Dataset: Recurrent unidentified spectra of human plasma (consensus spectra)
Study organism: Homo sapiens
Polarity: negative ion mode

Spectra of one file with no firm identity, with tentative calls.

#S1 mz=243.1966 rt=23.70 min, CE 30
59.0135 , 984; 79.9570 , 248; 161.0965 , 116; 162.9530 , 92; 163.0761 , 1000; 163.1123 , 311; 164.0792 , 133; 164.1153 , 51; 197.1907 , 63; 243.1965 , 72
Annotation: The ion is C14H27O3-.

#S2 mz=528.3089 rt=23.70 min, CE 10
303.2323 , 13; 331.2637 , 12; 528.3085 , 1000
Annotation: Likely the lipid LPE 22:4 (C27H48NO7P, [M-H]-).
Peak formulas, by exact mass: 303.2323 C20H31O2- | 331.2637 C22H35O2- | 528.3085 precursor

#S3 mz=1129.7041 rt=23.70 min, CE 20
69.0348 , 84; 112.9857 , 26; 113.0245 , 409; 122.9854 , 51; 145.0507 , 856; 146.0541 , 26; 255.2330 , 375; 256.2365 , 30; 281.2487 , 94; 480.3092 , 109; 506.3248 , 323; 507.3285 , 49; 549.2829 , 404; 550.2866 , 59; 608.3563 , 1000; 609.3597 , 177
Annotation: By mass alone: 145.0507 C6H9O4-, 113.0245 C5H5O3-, 69.0348 C4H5O-. No formula scored well. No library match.

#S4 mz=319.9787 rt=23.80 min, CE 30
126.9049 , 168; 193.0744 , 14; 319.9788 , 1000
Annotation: Reads as inorganic or metal-containing ion.

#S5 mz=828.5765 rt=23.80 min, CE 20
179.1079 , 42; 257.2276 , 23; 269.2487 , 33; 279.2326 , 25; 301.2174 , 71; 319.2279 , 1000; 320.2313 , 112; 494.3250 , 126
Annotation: Likely the lipid PC O-36:4;O (C44H82NO8P, [M+HCOO]-).
Peak formulas, by exact mass: 179.1079 C11H15O2- | 301.2174 C20H29O2- | 319.2279 C20H31O3- | 494.3250 C24H49NO7P-

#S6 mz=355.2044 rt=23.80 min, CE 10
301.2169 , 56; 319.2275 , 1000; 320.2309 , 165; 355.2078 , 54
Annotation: C20H32ClO3-; most likely C20H32O3 as [M+Cl]-. No structure assigned.
Peak formulas, by exact mass: 301.2169 C20H29O2- (loss of H3ClO) | 319.2275 C20H31O3- (loss of HCl) | 355.2078 precursor
Chance of each structure for C20H32O3 [M+Cl]-: Isocupressic acid, C=C1CCC2C(C)(C(=O)O)CCCC2(C)C1CCC(C)=CCO 0.05 | 14-(4-hydroxyphenyl)tetradecanoic acid, O=C(O)CCCCCCCCCCCCCc1ccc(O)cc1 0.05 | none of these 0.90

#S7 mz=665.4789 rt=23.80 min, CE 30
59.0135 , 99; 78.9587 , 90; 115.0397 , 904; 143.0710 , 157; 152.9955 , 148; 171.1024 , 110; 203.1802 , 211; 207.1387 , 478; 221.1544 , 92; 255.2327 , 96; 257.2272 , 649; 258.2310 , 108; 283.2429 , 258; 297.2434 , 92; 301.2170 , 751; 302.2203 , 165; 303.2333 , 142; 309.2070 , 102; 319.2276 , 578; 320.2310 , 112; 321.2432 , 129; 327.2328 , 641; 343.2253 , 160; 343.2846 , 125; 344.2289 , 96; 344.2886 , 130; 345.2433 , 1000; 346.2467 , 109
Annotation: By mass alone: 171.1024 C9H15O3-, 143.0710 C7H11O3-, 115.0397 C5H7O3-, 59.0135 C2H3O2-. No formula scored well. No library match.

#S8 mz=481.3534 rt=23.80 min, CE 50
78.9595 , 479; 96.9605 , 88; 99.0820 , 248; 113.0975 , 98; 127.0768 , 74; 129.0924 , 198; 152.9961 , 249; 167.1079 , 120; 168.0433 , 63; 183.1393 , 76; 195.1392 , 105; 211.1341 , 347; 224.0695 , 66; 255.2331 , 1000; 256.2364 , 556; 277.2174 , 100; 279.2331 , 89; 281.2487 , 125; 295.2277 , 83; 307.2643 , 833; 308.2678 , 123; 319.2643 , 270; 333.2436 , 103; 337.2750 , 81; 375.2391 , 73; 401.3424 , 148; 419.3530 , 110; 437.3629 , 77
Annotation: C28H49O6-; most likely C28H50O6 as [M-H]-. No structure assigned.
Peak formulas, by exact mass: 99.0820 C6H11O- | 113.0975 C7H13O- | 127.0768 C7H11O2- | 129.0924 C7H13O2- | 167.1079 C10H15O2- | 183.1393 C11H19O2- | 195.1392 C12H19O2- | 211.1341 C12H19O3- | 255.2331 C16H31O2- | 277.2174 C18H29O2- | 279.2331 C18H31O2- | 281.2487 C18H33O2- | 295.2277 C18H31O3- | 307.2643 C20H35O2- | 319.2643 C21H35O2- | 333.2436 C21H33O3- | 337.2750 C21H37O3- | 401.3424 C27H45O2- (loss of CH4O4) | 419.3530 C27H47O3- (loss of CH2O3) | 437.3629 C27H49O4- (loss of CO2)

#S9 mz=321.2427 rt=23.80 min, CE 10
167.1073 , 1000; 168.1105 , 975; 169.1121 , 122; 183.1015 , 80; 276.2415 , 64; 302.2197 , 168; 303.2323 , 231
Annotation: The ion is C20H33O3-.

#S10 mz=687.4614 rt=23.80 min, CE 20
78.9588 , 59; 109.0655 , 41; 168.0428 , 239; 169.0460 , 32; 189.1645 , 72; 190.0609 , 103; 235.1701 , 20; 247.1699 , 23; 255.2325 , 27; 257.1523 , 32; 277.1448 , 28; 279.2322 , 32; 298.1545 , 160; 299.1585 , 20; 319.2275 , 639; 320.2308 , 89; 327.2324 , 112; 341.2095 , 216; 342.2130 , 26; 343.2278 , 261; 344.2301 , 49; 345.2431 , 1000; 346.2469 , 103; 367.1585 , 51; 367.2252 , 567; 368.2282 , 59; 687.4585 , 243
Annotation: Ion formula probably C37H68O9P-.
Peak formulas, by exact mass: 78.9588 O3P- | 109.0655 C7H9O- | 168.0428 C8H8O4-• | 189.1645 C14H21- | 319.2275 C20H31O3- | 327.2324 C22H31O2- | 341.2095 C15H34O6P- | 343.2278 C22H31O3- | 345.2431 C22H33O3- | 367.2252 C17H36O6P- | 687.4585 precursor

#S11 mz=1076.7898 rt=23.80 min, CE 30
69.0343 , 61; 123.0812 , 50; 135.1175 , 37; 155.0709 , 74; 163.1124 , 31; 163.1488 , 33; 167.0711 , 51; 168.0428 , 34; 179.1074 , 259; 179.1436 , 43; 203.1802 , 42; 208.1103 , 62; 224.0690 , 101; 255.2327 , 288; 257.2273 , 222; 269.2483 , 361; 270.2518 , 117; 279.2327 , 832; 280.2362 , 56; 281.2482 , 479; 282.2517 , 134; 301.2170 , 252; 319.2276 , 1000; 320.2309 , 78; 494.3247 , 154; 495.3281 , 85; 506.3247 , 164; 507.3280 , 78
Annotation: By mass alone: 155.0709 C8H11O3-, 69.0343 C4H5O-. No formula scored well. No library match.

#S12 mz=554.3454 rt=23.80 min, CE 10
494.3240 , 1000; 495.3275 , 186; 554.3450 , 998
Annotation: Ion formula probably C26H53NO9P-.
Peak formulas, by exact mass: 494.3240 C24H49NO7P- (loss of C2H4O2) | 554.3450 precursor

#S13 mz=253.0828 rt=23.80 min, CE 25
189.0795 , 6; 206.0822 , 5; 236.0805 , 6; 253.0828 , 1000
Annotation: C11H13N2O5-; most likely C11H14N2O5 as [M-H]-. No structure assigned.

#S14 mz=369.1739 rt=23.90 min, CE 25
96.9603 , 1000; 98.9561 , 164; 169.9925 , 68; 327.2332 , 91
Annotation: Tentatively epiandrosterone sulfate, CC12CCC3C(CCC4CC(OS(=O)(=O)O)CCC43C)C1CCC2=O (C19H30O5S, [M-H]-).
Peak formulas, by exact mass: 96.9603 HO4S-
Chance of each structure for C19H30O5S [M-H]-: epiandrosterone sulfate, CC12CCC3C(CCC4CC(OS(=O)(=O)O)CCC43C)C1CCC2=O 0.55 | 5alpha-dihydrotestosterone sulfate, CC12CCC(=O)CC1CCC1C2CCC2(C)C(OS(=O)(=O)O)CCC12 0.03 | none of these 0.42

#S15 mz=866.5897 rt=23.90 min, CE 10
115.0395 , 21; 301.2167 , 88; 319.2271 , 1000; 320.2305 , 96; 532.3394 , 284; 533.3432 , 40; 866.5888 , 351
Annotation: Tentatively the lipid PC O-38:6;O (C46H82NO8P, [M+CH3COO]-).
Peak formulas, by exact mass: 301.2167 C20H29O2- | 319.2271 C20H31O3- | 532.3394 C27H51NO7P- | 866.5888 precursor

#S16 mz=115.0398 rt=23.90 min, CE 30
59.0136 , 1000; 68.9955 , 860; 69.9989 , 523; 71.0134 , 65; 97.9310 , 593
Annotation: C5H7O3-; most likely C5H8O3 as [M-H]-. No structure assigned. Some main peaks are unassigned, so the spectrum may be mixed.

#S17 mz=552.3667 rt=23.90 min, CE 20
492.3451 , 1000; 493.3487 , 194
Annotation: Ion formula probably C27H55NO8P-.
Peak formulas, by exact mass: 492.3451 C25H51NO6P- (loss of C2H4O2)

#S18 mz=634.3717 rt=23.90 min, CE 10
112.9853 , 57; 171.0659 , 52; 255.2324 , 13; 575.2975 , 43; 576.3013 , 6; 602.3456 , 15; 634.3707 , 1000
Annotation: Losses from the precursor: CH4O to 602.3456, C3H9N to 575.2975. No formula scored well. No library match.

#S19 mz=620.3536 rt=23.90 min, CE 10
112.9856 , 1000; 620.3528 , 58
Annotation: Ion formula probably C28H56NNaO10P-. This ion alone may not settle the call.
Peak formulas, by exact mass: 112.9856 C2H2NaO4- | 620.3528 precursor
